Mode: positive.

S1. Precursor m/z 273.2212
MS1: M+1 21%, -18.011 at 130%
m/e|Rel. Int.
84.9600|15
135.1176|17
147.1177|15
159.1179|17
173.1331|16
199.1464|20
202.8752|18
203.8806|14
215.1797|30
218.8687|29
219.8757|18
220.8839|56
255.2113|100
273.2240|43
Composition C19H29O+; not identified further. Elutes at 12.7 min. Energy setting: 32.

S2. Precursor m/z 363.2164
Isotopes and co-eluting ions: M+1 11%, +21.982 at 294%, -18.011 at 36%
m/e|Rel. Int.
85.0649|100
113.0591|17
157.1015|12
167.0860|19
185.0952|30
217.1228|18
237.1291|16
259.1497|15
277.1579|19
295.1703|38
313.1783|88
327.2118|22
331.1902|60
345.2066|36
C21H31O5+; most likely C21H30O5 as [M+H]+. No structure assigned. Confidence 0.71. Elutes at 13.1 min. Energy setting: 32.
Annotated peaks: m/z 85.0649 C5H9O+ | m/z 113.0591 C6H9O2+ | m/z 157.1015 C12H13+ | m/z 167.0860 C13H11+ | m/z 217.1228 C14H17O2+ | m/z 277.1579 C20H21O+ loss of CH10O4 | m/z 295.1703 C20H23O2+ loss of CH8O3 | m/z 331.1902 C20H27O4+ loss of CH4O | m/z 345.2066 C21H29O4+ loss of H2O

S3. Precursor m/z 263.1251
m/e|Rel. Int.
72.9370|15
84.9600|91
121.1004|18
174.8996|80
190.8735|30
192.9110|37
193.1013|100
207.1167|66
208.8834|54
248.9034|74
Reads as inorganic or metal-containing ion. Confidence 0.80. The spectrum may be mixed. Elutes at 13.0 min. Energy setting: 32.

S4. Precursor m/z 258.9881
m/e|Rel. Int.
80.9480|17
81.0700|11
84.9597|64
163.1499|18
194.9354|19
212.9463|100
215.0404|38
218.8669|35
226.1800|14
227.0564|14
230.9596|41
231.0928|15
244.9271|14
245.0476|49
Reads as inorganic or metal-containing ion. Confidence 0.80. The spectrum may be mixed. Elutes at 12.9 min. Energy setting: 32.

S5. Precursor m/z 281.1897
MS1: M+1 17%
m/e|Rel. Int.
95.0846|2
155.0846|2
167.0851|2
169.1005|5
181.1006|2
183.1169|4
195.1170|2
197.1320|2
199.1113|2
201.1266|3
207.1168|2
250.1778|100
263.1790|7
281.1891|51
Ion formula probably C20H25O+. Some main peaks are unassigned, so the spectrum may be mixed. Elutes at 11.8 min. Energy setting: 32.

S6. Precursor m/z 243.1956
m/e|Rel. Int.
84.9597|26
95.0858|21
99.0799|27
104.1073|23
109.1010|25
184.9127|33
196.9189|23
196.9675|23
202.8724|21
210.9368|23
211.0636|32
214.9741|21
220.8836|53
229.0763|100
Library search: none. No formula scored well. Fragments with one fitting formula: 109.1010 C8H13+, 95.0858 C7H11+. The spectrum may be mixed. Elutes at 12.7 min. Energy setting: 32.

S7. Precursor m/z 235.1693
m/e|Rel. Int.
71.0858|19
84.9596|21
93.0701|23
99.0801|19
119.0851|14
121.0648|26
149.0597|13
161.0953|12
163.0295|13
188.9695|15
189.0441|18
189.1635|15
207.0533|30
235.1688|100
Composition C15H23O2+; not identified further. The spectrum may be mixed. Elutes at 11.7 min. Energy setting: 32.

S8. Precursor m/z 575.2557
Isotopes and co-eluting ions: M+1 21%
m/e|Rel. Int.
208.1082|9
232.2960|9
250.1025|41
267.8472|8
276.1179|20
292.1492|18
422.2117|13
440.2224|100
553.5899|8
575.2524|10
Likely para-Hydroxyatorvastatin, CC(C)c1c(C(=O)Nc2ccc(O)cc2)c(-c2ccccc2)c(-c2ccc(F)cc2)n1CCC(O)CC(O)CC(=O)O or a close isomer (C33H35FN2O6, [M+H]+). Confidence 0.83. Elutes at 11.7 min. Energy setting: 32.
Annotated peaks: m/z 250.1025 C17H13FN+ | m/z 276.1179 C19H15FN+ | m/z 292.1492 C20H19FN+ | m/z 575.2524 precursor
Possible structures for C33H35FN2O6 [M+H]+ (probability): para-Hydroxyatorvastatin, CC(C)c1c(C(=O)Nc2ccc(O)cc2)c(-c2ccccc2)c(-c2ccc(F)cc2)n1CCC(O)CC(O)CC(=O)O: 22% | ortho-Hydroxyatorvastatin, CC(C)c1c(C(=O)Nc2ccccc2O)c(-c2ccccc2)c(-c2ccc(F)cc2)n1CCC(O)CC(O)CC(=O)O: 22% | CC(C)c1c(C(=O)Nc2cccc(O)c2)c(-c2ccccc2)c(-c2ccc(F)cc2)n1CCC(O)CC(O)CC(=O)O: 3% | other: 53%

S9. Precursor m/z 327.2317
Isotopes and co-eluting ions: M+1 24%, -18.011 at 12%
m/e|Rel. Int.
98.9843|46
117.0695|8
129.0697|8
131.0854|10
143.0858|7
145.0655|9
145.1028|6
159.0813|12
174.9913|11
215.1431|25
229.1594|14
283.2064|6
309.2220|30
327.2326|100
Composition C22H31O2+; not identified further. Confidence 1.00. Elutes at 13.2 min. Energy setting: 32.
Annotated peaks: m/z 117.0695 C9H9+ | m/z 129.0697 C10H9+ | m/z 131.0854 C10H11+ | m/z 143.0858 C11H11+ | m/z 145.0655 C10H9O+ | m/z 159.0813 C11H11O+ | m/z 215.1431 C15H19O+ | m/z 229.1594 C16H21O+ loss of C6H10O | m/z 283.2064 C20H27O+ loss of C2H4O | m/z 309.2220 C22H29O+ loss of H2O | m/z 327.2326 precursor
Possible structures for C22H32O3 [M+H-H2O]+ (probability): 1a,1b-dihomo-15-deoxy-delta-12,14-pgj2, CCCCCC=CC=C1C(=O)C=CC1CC=CCCCCCC(=O)O: 11% | CCCCCC=CC=C1C=CC(=O)C1CC=CCCCCCC(=O)O (in silico): 3% | other: 86%

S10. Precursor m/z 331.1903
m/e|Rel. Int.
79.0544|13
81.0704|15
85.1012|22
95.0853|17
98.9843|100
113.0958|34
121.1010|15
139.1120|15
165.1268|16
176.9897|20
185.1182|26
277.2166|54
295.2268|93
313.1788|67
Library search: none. No formula scored well. Losses from the precursor: H2O to 313.1788. Fragments with one fitting formula: 139.1120 C9H15O+, 121.1010 C9H13+, 113.0958 C7H13O+, 95.0853 C7H11+, 85.1012 C6H13+, 81.0704 C6H9+, 79.0544 C6H7+. The spectrum may be mixed. Elutes at 12.7 min. Energy setting: 32.

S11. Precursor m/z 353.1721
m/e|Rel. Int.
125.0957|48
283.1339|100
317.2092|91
Ion formula probably C20H26NaO4+. This scan alone may not settle the call. Confidence 0.80. The spectrum may be mixed. Elutes at 12.3 min. Energy setting: 32.
Annotated peaks: m/z 125.0957 C8H13O+ | m/z 283.1339 C18H19O3+ loss of C2H7NaO

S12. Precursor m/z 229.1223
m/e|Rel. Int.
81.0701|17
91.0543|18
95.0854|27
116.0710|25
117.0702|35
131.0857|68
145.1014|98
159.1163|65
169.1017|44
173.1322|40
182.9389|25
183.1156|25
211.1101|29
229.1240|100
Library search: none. No formula scored well. Losses from the precursor: C2H4O2 to 169.1017. Fragments with one fitting formula: 173.1322 C13H17+, 169.1017 C13H13+, 145.1014 C11H13+, 131.0857 C10H11+, 117.0702 C9H9+, 95.0854 C7H11+, 91.0543 C7H7+, 81.0701 C6H9+. Often a marker: 91.0543 (benzyl or tropylium); isomers are possible. The spectrum may be mixed. Elutes at 12.2 min. Energy setting: 32.

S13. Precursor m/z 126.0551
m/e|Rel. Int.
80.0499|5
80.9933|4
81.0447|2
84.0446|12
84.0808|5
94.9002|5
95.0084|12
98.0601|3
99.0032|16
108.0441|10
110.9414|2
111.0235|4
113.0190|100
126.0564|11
Ion formula probably C6H8NO2+. Some main peaks are unassigned, so the spectrum may be mixed. The spectrum may be mixed. Elutes at 12.1 min. Energy setting: 32.

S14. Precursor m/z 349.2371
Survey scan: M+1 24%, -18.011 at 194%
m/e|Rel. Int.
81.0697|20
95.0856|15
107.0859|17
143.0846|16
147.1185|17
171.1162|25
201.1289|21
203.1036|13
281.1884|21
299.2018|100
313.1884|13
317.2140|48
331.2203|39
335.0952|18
Composition C21H33O4+; not identified further. This scan alone may not settle the call. Elutes at 11.8 min. Energy setting: 32.

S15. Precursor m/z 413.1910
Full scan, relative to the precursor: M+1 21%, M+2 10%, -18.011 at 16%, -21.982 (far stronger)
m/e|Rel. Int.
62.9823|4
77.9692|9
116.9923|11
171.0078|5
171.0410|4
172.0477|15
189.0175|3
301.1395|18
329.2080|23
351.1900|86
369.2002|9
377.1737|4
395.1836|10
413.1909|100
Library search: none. No formula scored well. Elutes at 12.3 min. Energy setting: 32.

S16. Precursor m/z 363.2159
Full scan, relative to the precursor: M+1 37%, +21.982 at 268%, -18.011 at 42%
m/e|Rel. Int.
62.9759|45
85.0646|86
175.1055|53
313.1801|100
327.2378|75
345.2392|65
Ion formula probably C21H31O5+. Elutes at 11.8 min. Energy setting: 32.

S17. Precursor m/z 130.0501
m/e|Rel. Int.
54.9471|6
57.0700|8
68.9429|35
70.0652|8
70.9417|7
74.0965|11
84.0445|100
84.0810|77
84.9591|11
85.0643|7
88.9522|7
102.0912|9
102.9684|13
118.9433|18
Composition C5H8NO3+; not identified further. The spectrum may be mixed. Elutes at 12.1 min. Energy setting: 32.

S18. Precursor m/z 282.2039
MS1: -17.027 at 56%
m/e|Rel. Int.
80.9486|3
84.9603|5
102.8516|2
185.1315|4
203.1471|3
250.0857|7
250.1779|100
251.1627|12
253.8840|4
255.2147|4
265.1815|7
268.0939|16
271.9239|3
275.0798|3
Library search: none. No formula scored well. Losses from the precursor: CH5N to 251.1627, CH4O to 250.1779. Elutes at 13.1 min. Energy setting: 32.

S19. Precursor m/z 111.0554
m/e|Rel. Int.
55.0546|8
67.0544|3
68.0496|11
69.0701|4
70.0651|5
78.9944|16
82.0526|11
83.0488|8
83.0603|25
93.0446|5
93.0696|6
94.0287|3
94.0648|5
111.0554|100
C5H7N2O+; most likely C5H6N2O as [M+H]+. No structure assigned. Confidence 0.85. The spectrum may be mixed. Elutes at 12.1 min. Energy setting: 32.
Annotated peaks: m/z 55.0546 C4H7+ loss of CN2O | m/z 68.0496 C4H6N+ loss of HNCO | m/z 83.0603 C4H7N2+ loss of CO | m/z 93.0446 C5H5N2+ loss of H2O | m/z 94.0287 C5H4NO+ loss of NH3 | m/z 111.0554 precursor
Possible structures for C5H6N2O [M+H]+ (probability): Imidazole-4-acetaldehyde, O=CCc1c[nH]cn1: 44% | other: 56%

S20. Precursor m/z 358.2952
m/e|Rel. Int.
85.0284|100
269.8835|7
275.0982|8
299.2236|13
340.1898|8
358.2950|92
Ion formula probably C20H40NO4+. Class: Fatty Acyls. Confidence 0.82. The spectrum may be mixed. Elutes at 13.0 min. Energy setting: 32.
Annotated peaks: m/z 85.0284 C4H5O2+ | m/z 358.2950 precursor

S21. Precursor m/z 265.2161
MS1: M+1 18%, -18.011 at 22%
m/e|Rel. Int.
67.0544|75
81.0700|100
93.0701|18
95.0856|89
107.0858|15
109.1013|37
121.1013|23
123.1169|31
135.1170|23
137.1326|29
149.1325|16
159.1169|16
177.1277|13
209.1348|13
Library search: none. Tentative formulas, best first: C17H29O2+, score 0.94. Assuming C17H29O2+: fragment formulas: 177.1277 C12H17O+, 149.1325 C11H17+, 137.1326 C10H17+, 135.1170 C10H15+, 123.1169 C9H15+, 121.1013 C9H13+, 109.1013 C8H13+, 107.0858 C8H11+, 95.0856 C7H11+, 93.0701 C7H9+, 81.0700 C6H9+, 67.0544 C5H7+. Elutes at 12.4 min. Energy setting: 32.

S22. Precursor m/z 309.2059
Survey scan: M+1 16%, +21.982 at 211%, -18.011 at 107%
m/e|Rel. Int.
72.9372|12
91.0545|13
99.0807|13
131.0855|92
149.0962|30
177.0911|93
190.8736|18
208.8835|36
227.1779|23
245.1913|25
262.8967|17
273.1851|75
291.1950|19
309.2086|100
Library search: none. Tentative formulas, best first: C18H29O4+, score 0.90. Assuming C18H29O4+: fragments: 291.1950 C18H27O3+, 273.1851 C18H25O2+, 177.0911 C11H13O2+, 149.0962 C10H13O+, 131.0855 C10H11+, 99.0807 C6H11O+, 91.0545 C7H7+. Losses from the precursor: H2O to 291.1950, 2 H2O to 273.1851. Elutes at 12.3 min. Energy setting: 32.

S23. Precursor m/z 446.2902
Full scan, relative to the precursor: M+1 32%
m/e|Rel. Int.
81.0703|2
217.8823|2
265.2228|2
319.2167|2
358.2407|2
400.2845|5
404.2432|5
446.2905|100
Ion formula probably C26H40NO5+. Confidence 0.68. Elutes at 12.1 min. Energy setting: 32.
Annotated peaks: m/z 81.0703 C6H9+ | m/z 400.2845 C25H38NO3+ loss of CH2O2 | m/z 404.2432 C23H34NO5+ loss of C3H6 | m/z 446.2905 precursor

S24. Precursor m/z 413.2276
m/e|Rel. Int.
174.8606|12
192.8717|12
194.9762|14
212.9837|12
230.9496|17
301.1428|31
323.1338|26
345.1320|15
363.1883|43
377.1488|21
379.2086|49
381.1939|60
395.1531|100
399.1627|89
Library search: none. No formula scored well. The spectrum may be mixed. Elutes at 12.4 min. Energy setting: 32.

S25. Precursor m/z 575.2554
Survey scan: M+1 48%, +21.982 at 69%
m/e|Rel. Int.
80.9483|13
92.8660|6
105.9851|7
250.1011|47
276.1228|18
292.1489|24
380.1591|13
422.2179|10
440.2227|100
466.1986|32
Likely para-Hydroxyatorvastatin, CC(C)c1c(C(=O)Nc2ccc(O)cc2)c(-c2ccccc2)c(-c2ccc(F)cc2)n1CCC(O)CC(O)CC(=O)O or a close isomer (C33H35FN2O6, [M+H]+). Class: Pyrroles. Confidence 0.84. Elutes at 12.7 min. Energy setting: 32.
Annotated peaks: m/z 250.1011 C14H15FO3+• | m/z 276.1228 C15H18NO4+ | m/z 292.1489 C20H19FN+
Possible structures for C33H35FN2O6 [M+H]+ (probability): para-Hydroxyatorvastatin, CC(C)c1c(C(=O)Nc2ccc(O)cc2)c(-c2ccccc2)c(-c2ccc(F)cc2)n1CCC(O)CC(O)CC(=O)O: 22% | ortho-Hydroxyatorvastatin, CC(C)c1c(C(=O)Nc2ccccc2O)c(-c2ccccc2)c(-c2ccc(F)cc2)n1CCC(O)CC(O)CC(=O)O: 22% | CC(C)c1c(C(=O)Nc2cccc(O)c2)c(-c2ccccc2)c(-c2ccc(F)cc2)n1CCC(O)CC(O)CC(=O)O: 3% | other: 53%

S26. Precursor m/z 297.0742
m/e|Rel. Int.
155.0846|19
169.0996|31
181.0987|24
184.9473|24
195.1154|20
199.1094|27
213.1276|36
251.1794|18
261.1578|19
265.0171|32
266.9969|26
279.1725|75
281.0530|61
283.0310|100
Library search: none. No formula scored well. The spectrum may be mixed. Elutes at 11.7 min. Energy setting: 32.

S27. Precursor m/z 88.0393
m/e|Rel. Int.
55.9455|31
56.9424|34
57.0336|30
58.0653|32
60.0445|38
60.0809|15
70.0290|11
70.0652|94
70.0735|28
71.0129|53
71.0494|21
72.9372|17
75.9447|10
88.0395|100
C3H6NO2+; most likely C3H5NO2 as [M+H]+. No structure assigned. The spectrum may be mixed. Elutes at 12.1 min. Energy setting: 32.

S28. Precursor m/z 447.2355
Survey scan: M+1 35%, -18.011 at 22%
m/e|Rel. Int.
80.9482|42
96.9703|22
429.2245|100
Ion formula probably C23H36NaO7+. Confidence 0.64. Elutes at 12.6 min. Energy setting: 32.
Annotated peaks: m/z 429.2245 C23H34NaO6+ loss of H2O

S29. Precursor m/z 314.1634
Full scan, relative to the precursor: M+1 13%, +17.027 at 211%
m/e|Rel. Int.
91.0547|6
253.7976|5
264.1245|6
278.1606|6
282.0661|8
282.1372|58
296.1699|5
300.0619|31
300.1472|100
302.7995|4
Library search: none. No formula scored well. Losses from the precursor: CH4O to 282.1372. Fragments with one fitting formula: 91.0547 C7H7+. Elutes at 11.8 min. Energy setting: 32.

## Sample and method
Organism or sample type: Homo sapiens
Mass spectrometer: Thermo Q Exactive HF-X Orbitrap
Study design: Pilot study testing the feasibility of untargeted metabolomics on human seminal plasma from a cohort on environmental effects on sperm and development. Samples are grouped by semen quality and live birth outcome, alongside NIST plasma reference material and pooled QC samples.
Sample: material: seminal plasma; birth outcome: Not-live birth; clinical group: normal semen quality; chromatography: Reversed phase; Acquity UPLC HSS T3 C18 (100 x 2.1mm, 1.8um); seminal quality: NSQ
Data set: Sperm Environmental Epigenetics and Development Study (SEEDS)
